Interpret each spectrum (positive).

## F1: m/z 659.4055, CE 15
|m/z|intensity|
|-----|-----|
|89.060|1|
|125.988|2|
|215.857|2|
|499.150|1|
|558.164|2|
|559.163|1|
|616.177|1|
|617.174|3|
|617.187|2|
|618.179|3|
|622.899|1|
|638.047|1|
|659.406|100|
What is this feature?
Likely multiply charged ion. This ion alone may not settle the call. Confidence 0.90. The spectrum may be mixed. RT 485 s.

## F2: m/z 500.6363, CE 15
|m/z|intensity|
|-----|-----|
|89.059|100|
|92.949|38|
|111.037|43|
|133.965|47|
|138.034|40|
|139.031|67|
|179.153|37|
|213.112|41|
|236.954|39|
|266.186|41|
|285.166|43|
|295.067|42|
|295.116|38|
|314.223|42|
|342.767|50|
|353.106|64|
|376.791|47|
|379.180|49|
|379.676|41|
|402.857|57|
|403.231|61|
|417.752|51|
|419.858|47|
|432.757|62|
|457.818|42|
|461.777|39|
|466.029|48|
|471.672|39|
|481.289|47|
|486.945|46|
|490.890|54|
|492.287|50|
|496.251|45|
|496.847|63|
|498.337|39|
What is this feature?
Likely multiply charged ion. This ion alone may not settle the call. Confidence 0.90. The spectrum may be mixed. RT 501 s.

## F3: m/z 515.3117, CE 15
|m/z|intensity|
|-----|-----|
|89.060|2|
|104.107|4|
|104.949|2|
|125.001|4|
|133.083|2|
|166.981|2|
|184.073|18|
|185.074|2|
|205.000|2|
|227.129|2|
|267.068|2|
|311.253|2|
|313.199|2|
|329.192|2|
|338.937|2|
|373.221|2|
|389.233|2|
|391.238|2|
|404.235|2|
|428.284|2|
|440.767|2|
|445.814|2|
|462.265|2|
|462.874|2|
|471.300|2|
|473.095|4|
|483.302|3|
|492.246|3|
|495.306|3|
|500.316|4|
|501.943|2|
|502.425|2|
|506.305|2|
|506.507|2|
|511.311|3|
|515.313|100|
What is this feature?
Likely multiply charged ion. This ion alone may not settle the call. Confidence 0.90. The spectrum may be mixed. RT 502 s.

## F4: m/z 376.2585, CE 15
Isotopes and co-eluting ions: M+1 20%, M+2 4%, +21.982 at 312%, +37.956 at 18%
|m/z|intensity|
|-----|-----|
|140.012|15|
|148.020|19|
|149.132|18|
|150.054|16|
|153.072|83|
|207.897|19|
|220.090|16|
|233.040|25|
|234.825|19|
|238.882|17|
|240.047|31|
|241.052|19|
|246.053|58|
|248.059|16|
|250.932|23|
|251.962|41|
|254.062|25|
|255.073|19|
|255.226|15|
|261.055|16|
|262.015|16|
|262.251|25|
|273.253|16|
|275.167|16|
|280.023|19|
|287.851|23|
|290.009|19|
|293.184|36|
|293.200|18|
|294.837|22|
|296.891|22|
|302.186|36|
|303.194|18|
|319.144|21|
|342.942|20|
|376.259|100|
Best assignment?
Tentative composition C21H34N3O3+. This scan alone may not settle the call. Much of the strong signal is not assigned to this ion. RT 475 s.

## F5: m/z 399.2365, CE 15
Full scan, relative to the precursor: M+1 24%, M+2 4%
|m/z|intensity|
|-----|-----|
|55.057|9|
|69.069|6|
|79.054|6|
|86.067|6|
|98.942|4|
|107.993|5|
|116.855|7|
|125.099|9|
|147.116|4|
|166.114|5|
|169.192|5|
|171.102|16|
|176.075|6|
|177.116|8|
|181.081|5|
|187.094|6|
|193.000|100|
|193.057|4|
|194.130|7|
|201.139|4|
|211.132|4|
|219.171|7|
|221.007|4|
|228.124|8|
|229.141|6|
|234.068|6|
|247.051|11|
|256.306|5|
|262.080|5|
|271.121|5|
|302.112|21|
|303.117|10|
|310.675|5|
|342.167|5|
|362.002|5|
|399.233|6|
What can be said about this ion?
Unknown. RT 466 s.

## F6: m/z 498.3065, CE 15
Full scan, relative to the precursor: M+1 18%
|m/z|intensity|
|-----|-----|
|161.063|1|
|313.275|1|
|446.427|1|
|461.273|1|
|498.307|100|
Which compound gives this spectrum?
Likely multiply charged ion. This ion alone may not settle the call. Confidence 0.90. RT 484 s.

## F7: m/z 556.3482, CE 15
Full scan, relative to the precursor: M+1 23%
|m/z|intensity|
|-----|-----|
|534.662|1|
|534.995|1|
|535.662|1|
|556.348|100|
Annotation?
Likely multiply charged ion. This ion alone may not settle the call. Confidence 0.90. RT 506 s.

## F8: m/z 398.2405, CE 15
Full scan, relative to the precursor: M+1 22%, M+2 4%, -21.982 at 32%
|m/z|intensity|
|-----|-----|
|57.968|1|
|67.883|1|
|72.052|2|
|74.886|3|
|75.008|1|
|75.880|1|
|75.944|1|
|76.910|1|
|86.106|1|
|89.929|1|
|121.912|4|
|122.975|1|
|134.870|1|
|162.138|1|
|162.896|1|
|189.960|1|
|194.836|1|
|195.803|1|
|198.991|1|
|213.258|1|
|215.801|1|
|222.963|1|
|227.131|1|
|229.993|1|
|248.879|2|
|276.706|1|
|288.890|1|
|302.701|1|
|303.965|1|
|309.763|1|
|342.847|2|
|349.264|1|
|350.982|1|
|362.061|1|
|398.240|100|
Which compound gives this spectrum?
Tentative composition C21H33N3NaO3+. This ion alone may not settle the call. RT 474 s.

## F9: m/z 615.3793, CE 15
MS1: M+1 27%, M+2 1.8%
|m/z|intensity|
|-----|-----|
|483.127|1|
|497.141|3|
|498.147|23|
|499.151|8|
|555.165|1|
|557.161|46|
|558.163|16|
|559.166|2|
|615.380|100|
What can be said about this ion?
Likely multiply charged ion. This ion alone may not settle the call. Confidence 0.90. RT 488 s.

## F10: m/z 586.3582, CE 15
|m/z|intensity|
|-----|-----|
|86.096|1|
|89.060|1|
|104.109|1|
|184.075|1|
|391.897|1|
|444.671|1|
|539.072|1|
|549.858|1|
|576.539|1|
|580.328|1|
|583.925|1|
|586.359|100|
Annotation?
Likely multiply charged ion. This ion alone may not settle the call. Confidence 0.90. The spectrum may be mixed. RT 477 s.

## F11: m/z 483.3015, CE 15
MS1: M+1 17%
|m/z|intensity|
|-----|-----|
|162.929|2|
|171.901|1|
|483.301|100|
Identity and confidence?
Likely multiply charged ion. This ion alone may not settle the call. Confidence 0.90. RT 496 s.

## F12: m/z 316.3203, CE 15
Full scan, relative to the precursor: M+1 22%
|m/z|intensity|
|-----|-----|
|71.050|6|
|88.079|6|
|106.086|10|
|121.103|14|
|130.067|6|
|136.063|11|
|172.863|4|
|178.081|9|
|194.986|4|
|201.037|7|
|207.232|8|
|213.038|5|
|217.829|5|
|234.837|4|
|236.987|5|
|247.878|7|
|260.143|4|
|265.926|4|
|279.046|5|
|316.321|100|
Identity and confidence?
Ion formula C19H42NO2+; adduct and structure open. This scan alone may not settle the call. RT 471 s.

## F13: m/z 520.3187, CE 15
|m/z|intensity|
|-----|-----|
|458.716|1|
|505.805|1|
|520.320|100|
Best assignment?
Likely multiply charged ion. This ion alone may not settle the call. Confidence 0.90. The spectrum may be mixed. RT 481 s.

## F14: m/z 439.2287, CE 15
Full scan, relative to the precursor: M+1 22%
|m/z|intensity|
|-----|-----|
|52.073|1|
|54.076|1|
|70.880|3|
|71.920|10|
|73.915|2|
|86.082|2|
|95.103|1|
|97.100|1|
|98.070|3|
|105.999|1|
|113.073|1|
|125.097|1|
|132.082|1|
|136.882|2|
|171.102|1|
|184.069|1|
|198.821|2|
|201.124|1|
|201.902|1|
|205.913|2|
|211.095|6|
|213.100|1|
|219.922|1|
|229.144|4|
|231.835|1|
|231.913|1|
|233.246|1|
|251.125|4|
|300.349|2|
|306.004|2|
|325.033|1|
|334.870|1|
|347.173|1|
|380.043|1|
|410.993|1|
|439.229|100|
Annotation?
Unassigned. RT 466 s.

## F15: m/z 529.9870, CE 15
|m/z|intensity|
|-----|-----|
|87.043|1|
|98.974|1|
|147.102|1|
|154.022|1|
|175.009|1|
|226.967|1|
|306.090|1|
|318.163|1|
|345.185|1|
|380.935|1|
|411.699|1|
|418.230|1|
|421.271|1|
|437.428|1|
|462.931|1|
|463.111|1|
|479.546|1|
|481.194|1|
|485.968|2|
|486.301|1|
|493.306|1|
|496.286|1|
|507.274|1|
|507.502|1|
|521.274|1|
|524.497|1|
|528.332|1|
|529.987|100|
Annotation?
Likely multiply charged ion. This ion alone may not settle the call. Confidence 0.90. The spectrum may be mixed. RT 498 s.

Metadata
MS platform: Waters SYNAPT G2-S
